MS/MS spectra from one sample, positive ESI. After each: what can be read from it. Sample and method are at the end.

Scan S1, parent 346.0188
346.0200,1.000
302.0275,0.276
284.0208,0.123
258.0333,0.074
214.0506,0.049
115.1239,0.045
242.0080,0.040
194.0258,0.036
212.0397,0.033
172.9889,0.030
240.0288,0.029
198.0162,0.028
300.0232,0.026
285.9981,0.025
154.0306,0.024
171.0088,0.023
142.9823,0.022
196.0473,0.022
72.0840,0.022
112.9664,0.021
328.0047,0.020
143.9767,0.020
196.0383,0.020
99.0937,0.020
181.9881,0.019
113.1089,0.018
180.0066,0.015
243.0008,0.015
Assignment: Reads as metal adduct ion. Estimated probability 0.65. RT = 0.6 min

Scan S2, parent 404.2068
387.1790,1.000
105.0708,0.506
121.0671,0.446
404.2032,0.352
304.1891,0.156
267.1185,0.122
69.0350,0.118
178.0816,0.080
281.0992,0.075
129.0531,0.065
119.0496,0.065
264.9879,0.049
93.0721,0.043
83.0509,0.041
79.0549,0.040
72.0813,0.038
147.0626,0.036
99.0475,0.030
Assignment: Ion formula probably C22H30NO6+. This ion alone may not settle the call. Estimated probability 0.90. RT = 0.6 min.
Peak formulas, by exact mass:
- 105.0708 = C8H9+
- 119.0496 = C8H7O+
- 387.1790 = C22H27O6+ (NH3 lost)
- 404.2032 = C22H30NO6+ precursor

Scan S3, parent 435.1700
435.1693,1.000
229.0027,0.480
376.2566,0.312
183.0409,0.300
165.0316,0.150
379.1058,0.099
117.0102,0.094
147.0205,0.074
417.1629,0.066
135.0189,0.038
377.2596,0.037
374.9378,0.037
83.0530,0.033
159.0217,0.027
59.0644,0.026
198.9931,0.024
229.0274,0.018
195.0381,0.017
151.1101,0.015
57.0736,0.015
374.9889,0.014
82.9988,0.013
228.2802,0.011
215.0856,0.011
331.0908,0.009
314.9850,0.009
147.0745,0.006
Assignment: Likely formula C19H32O7P2 ([M+H]+, ion C19H33O7P2+). Likely class: Benzene and substituted derivatives. This scan alone may not settle the call. Estimated probability 0.88. RT = 0.6 min.
Peak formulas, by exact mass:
- 147.0205 = C5H8O3P+
- 159.0217 = C6H8O3P+
- 165.0316 = C5H10O4P+
- 198.9931 = C4H9O5P2+
- 229.0027 = C5H11O6P2+
- 379.1058 = C15H25O7P2+ (C4H8 lost)
- 435.1693 = C19H33O7P2+ precursor
Structure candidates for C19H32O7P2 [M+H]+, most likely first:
- CC(C)(C)c1ccc(OP2OCC(CO)(COP(O)O)CO2)c(C(C)(C)C)c1 (in silico) (0.16)
- other (0.84)

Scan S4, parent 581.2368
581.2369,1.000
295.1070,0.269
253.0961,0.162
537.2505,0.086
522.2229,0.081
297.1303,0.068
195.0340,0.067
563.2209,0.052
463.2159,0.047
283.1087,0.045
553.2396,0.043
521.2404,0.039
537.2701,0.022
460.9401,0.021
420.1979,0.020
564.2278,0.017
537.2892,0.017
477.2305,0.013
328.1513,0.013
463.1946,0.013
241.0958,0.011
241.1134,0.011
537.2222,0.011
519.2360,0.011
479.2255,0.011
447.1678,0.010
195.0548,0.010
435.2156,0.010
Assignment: Ion formula probably C33H33N4O6+. This scan alone may not settle the call. Estimated probability 0.72. RT = 0.6 min.
Peak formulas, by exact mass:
- 241.1134 = C6H17N4O6+
- 253.0961 = C15H13N2O2+
- 283.1087 = C16H15N2O3+
- 295.1070 = C17H15N2O3+
- 328.1513 = C14H22N3O6+
- 420.1979 = C29H26NO2+
- 463.1946 = C32H23N4+
- 537.2505 = C32H33N4O4+ (CO2 lost)
- 581.2369 = C33H33N4O6+ precursor

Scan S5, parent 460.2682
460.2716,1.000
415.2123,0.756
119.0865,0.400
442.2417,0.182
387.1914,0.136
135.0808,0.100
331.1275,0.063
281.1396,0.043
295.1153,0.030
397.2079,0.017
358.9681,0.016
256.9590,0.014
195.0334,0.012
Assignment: Ion formula probably C26H38NO6+. Estimated probability 0.59. RT = 0.7 min.
Peak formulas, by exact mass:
- 119.0865 = C9H11+
- 135.0808 = C9H11O+
- 281.1396 = C15H21O5+
- 415.2123 = C24H31O6+ (C2H7N lost)
- 460.2716 = C26H38NO6+ precursor

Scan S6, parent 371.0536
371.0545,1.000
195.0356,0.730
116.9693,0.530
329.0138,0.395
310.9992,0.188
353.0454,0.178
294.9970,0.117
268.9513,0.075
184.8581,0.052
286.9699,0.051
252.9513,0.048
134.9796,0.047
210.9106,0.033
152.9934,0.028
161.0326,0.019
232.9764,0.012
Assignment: Reads as metal adduct ion. Estimated probability 0.78. RT = 0.7 min

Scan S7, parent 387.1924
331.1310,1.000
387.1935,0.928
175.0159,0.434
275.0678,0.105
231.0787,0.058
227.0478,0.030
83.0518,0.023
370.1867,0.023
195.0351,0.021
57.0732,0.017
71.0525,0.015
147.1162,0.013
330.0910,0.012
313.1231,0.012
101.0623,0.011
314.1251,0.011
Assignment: Ion formula probably C19H32O6P+. Estimated probability 0.66. RT = 0.7 min.
Peak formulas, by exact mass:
- 175.0159 = C6H8O4P+
- 231.0787 = C10H16O4P+
- 275.0678 = C11H16O6P+
- 331.1310 = C15H24O6P+ (C4H8 lost)
- 387.1935 = C19H32O6P+ precursor

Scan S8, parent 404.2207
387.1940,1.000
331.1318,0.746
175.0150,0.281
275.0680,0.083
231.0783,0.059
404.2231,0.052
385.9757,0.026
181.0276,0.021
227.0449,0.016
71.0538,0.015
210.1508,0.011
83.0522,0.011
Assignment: Reads as metal adduct ion. Estimated probability 0.57. RT = 0.8 min

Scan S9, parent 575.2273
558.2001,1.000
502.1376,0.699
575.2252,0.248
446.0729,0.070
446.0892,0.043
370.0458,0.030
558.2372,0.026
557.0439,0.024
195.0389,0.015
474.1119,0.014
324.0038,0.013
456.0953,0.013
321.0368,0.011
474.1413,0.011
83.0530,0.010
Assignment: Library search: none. Formula candidates: C32H32N4NaO5+ 0.19. Precursor loses NH3 to 558.2001. RT = 0.8 min

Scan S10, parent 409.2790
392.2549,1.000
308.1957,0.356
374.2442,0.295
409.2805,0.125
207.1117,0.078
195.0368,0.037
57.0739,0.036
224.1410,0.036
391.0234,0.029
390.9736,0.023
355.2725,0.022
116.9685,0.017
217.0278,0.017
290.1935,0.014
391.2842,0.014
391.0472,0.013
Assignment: Ion formula probably C21H37N4O4+. Estimated probability 0.89. RT = 0.8 min.
Peak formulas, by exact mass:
- 308.1957 = C16H26N3O3+
- 374.2442 = C21H32N3O3+ (H2O + NH3 lost)
- 392.2549 = C21H34N3O4+ (NH3 lost)
- 409.2805 = C21H37N4O4+ precursor
Structure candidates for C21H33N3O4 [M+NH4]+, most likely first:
- CC(C)(C)C(=O)Nc1cc(NC(=O)C(C)(C)C)c(O)c(NC(=O)C(C)(C)C)c1 (in silico) (0.17)
- other (0.83)

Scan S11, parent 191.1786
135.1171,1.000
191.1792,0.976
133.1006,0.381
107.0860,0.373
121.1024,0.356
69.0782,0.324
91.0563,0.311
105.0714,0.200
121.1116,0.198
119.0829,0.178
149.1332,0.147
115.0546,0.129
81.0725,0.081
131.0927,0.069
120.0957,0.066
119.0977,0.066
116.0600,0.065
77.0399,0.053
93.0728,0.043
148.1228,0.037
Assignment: Ion formula C14H23+; adduct and structure open. This scan alone may not settle the call. Estimated probability 0.98. RT = 0.8 min.
Peak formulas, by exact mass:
- 107.0860 = C8H11+ (C6H12 lost)
- 133.1006 = C10H13+ (C4H10 lost)
- 135.1171 = C10H15+ (C4H8 lost)
- 149.1332 = C11H17+ (C3H6 lost)
- 191.1792 = C14H23+ precursor

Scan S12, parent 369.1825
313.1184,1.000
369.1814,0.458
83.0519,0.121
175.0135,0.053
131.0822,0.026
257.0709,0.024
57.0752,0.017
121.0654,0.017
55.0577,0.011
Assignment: Ion formula probably C21H25N2O4+. Estimated probability 0.73. RT = 0.8 min.
Peak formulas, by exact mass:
- 313.1184 = C17H17N2O4+ (C4H8 lost)
- 369.1814 = C21H25N2O4+ precursor

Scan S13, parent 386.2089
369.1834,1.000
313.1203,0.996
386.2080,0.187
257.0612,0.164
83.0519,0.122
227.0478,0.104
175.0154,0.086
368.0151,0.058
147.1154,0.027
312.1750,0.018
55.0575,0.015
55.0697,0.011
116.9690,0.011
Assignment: Ion formula probably C19H33NO5P+. Estimated probability 0.57. RT = 0.8 min.
Peak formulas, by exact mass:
- 175.0154 = C6H8O4P+
- 227.0478 = C10H12O4P+
- 313.1203 = C15H22O5P+ (C4H11N lost)
- 369.1834 = C19H30O5P+ (NH3 lost)
- 386.2080 = C19H33NO5P+ precursor

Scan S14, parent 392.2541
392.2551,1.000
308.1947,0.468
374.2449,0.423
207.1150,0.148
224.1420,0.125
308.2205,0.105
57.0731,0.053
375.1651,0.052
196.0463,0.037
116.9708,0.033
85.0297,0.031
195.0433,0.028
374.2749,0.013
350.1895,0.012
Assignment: Ion formula C21H34N3O4+; adduct and structure open. This scan alone may not settle the call. RT = 0.8 min

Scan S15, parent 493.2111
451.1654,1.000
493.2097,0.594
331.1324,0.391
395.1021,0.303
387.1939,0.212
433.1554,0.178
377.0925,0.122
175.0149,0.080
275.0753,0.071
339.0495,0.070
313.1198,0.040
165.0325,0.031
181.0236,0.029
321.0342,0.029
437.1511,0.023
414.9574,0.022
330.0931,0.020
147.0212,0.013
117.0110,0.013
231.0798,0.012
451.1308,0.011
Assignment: Ion formula probably C22H39O8P2+. This ion alone may not settle the call. Estimated probability 0.73. RT = 0.8 min.
Peak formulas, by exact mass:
- 175.0149 = C6H8O4P+
- 313.1198 = C15H22O5P+
- 377.0925 = C15H23O7P2+
- 395.1021 = C15H25O8P2+ (C7H14 lost)
- 433.1554 = C19H31O7P2+ (C3H8O lost)
- 451.1654 = C19H33O8P2+ (C3H6 lost)
- 493.2097 = C22H39O8P2+ precursor

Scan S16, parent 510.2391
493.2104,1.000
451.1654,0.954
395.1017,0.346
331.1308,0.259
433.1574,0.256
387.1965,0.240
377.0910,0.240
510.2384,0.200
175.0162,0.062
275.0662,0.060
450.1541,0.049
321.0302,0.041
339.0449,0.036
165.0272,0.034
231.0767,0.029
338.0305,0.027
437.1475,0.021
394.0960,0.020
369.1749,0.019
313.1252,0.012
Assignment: Likely formula C22H38O8P2 ([M+NH4]+, ion C22H42NO8P2+). This scan alone may not settle the call. Estimated probability 0.78. RT = 0.8 min.
Peak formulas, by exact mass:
- 175.0162 = C6H8O4P+
- 395.1017 = C15H25O8P2+
- 451.1654 = C19H33O8P2+ (C3H9N lost)
- 493.2104 = C22H39O8P2+ (NH3 lost)
- 510.2384 = C22H42NO8P2+ precursor

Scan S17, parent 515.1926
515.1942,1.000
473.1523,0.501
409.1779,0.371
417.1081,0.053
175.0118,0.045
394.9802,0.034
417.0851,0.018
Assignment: Ion formula probably C22H38NaO8P2+. This ion alone may not settle the call. RT = 0.8 min

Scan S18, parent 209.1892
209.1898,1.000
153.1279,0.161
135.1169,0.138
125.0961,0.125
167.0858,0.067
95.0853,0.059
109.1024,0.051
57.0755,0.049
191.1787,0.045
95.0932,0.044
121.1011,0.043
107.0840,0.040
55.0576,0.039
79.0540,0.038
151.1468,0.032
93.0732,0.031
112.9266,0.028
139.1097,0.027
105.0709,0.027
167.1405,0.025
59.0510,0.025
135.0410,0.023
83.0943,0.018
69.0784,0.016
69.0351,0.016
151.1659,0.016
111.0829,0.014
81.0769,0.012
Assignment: Ion formula C14H25O+; adduct and structure open. This scan alone may not settle the call. Estimated probability 0.97. RT = 0.9 min.
Peak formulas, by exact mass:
- 79.0540 = C6H7+
- 95.0853 = C7H11+
- 105.0709 = C8H9+
- 121.1011 = C9H13+ (C5H12O lost)
- 125.0961 = C8H13O+ (C6H12 lost)
- 135.1169 = C10H15+ (C4H10O lost)
- 153.1279 = C10H17O+ (C4H8 lost)
- 191.1787 = C14H23+ (H2O lost)
- 209.1898 = C14H25O+ precursor

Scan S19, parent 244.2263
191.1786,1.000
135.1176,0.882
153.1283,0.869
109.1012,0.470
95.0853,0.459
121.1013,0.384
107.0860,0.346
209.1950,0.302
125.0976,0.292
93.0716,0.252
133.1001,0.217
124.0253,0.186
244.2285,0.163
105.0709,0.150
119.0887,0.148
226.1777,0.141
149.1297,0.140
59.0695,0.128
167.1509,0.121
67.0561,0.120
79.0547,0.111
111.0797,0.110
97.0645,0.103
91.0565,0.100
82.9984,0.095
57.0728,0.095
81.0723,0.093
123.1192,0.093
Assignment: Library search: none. No formula scored well. RT = 0.9 min

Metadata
Organism listed for the study: Homo sapiens/Rattus norvegicus
Study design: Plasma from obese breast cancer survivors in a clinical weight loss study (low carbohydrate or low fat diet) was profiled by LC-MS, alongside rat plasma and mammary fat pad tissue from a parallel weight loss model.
Run details: method: QTOF positive mode
Project: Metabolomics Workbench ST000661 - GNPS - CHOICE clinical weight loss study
